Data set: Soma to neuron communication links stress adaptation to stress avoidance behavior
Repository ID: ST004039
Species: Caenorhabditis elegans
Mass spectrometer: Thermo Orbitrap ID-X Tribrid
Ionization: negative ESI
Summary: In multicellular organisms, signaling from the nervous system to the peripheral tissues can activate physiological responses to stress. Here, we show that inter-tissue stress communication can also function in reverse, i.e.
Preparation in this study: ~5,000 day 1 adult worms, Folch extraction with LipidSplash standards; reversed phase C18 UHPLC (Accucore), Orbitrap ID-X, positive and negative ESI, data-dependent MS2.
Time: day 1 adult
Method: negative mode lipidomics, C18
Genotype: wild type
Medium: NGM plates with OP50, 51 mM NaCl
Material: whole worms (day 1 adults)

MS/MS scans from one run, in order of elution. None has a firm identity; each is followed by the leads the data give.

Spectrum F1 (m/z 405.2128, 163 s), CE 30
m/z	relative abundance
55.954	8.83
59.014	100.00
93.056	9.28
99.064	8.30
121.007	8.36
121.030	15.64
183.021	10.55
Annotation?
Composition C19H33O9-; not identified further. A better scan would help confirm this. The spectrum may be mixed.
Annotated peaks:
- 59.014: C2H3O2-
- 93.056: C3H9O3-
- 121.030: C7H5O2-

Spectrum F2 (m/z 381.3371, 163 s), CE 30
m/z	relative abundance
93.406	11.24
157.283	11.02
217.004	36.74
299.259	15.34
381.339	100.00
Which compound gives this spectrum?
Best ion formula, uncertain: C24H45O3-. The spectrum may be mixed.

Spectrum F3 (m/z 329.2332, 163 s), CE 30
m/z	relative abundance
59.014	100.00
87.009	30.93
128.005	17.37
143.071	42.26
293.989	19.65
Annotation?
Best ion formula, uncertain: C18H33O5-. The spectrum may be mixed.
Annotated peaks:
- 59.014: C2H3O2-
- 87.009: C3H3O3-
- 143.071: C7H11O3- loss of C11H22O2

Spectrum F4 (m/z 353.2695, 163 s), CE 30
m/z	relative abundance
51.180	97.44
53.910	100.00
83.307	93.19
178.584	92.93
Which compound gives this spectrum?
Composition C21H37O4-; not identified further. A better scan would help confirm this. Much of the strong signal is not assigned to this ion. The spectrum may be mixed.

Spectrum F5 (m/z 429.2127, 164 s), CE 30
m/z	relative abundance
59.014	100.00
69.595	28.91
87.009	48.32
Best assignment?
Best ion formula, uncertain: C21H33O9-. The spectrum may be mixed.
Annotated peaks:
- 59.014: C2H3O2-
- 87.009: C3H3O3-

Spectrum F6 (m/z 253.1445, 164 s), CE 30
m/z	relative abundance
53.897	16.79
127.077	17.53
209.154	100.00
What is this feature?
Likely formula C14H22O4 ([M-H]-, ion C14H21O4-). The spectrum may be mixed.
Annotated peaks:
- 127.077: C7H11O2- loss of C7H10O2
- 209.154: C13H21O2- loss of CO2
Possible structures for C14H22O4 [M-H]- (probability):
- C=C1C(=O)OC(CCCCCCCC)C1C(=O)O (0.26)
- 4-methyl-2-octyl-5-oxo-2H-furan-3-carboxylic acid, CCCCCCCCC1OC(=O)C(C)=C1C(=O)O (0.03)
- none of these (0.71)

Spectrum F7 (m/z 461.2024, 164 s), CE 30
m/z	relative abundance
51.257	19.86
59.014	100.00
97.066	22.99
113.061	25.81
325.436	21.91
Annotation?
Composition C21H33O11-; not identified further. The spectrum may be mixed.
Annotated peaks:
- 59.014: C2H3O2-
- 97.066: C6H9O-
- 113.061: C6H9O2-

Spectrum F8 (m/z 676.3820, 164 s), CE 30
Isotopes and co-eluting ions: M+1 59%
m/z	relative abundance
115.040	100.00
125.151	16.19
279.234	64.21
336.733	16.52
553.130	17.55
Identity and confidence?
Tentative formulas, best first: C33H59NO11P- (59% of fragment height).

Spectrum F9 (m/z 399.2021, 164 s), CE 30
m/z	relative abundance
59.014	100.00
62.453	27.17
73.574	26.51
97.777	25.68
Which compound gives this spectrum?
Best ion formula, uncertain: C20H31O8-. A better scan would help confirm this. The spectrum may be mixed.
Annotated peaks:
- 59.014: C2H3O2-

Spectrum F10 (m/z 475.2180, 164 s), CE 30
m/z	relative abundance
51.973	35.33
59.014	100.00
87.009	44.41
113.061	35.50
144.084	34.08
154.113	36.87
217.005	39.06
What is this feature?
Best ion formula, uncertain: C22H35O11-. Another ion of the same compound would help confirm this. The spectrum may be mixed.
Annotated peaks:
- 59.014: C2H3O2-
- 87.009: C3H3O3-
- 113.061: C6H9O2-

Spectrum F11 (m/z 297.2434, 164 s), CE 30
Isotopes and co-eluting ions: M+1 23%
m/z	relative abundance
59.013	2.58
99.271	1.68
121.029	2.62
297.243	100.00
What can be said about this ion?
Composition C18H33O3-; not identified further. A better scan would help confirm this.

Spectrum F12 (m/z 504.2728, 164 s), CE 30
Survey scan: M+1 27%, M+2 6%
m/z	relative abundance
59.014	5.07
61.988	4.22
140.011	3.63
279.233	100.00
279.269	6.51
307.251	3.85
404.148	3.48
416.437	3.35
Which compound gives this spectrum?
Likely formula C24H44NO8P ([M-H]-, ion C24H43NO8P-). Class: Glycerophospholipids. A better scan would help confirm this.
Annotated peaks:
- 59.014: C2H3O2-
- 279.233: C18H31O2-
- 279.269: C19H35O-

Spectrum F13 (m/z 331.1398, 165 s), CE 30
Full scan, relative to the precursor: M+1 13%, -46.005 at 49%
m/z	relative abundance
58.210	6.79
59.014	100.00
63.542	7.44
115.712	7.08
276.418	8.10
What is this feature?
Composition C15H23O8-; not identified further. A better scan would help confirm this.
Annotated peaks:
- 59.014: C2H3O2-

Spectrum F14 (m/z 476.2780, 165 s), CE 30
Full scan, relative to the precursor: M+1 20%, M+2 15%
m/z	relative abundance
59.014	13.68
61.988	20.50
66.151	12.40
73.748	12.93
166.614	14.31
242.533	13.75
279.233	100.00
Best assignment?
Composition C23H43NO7P-; not identified further. Class: Glycerophospholipids.
Annotated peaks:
- 59.014: C2H3O2-
- 279.233: C18H31O2- loss of C5H12NO5P

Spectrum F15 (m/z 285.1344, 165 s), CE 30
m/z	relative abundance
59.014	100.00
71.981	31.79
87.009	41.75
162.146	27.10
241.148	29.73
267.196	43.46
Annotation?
Best ion formula, uncertain: C14H21O6-. A better scan would help confirm this. The spectrum may be mixed.
Annotated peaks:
- 59.014: C2H3O2-
- 87.009: C3H3O3- loss of C11H18O3

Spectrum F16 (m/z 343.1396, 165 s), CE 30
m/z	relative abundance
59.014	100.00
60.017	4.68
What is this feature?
Best ion formula, uncertain: C16H23O8-. The spectrum may be mixed.
Annotated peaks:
- 59.014: C2H3O2-

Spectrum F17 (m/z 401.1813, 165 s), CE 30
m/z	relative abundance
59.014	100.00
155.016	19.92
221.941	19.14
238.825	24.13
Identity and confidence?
Best ion formula, uncertain: C19H29O9-. The spectrum may be mixed.
Annotated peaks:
- 59.014: C2H3O2-

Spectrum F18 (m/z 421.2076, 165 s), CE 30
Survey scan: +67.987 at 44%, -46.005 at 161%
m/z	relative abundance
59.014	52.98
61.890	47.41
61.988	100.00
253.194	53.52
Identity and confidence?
Best ion formula, uncertain: C19H33O10-. A better scan would help confirm this. Much of the strong signal is not assigned to this ion.

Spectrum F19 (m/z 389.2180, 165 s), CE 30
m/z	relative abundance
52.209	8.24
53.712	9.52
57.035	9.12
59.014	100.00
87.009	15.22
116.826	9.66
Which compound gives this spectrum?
Composition C19H33O8-; not identified further. The spectrum may be mixed.
Annotated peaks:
- 57.035: C3H5O-
- 59.014: C2H3O2-
- 87.009: C3H3O3-
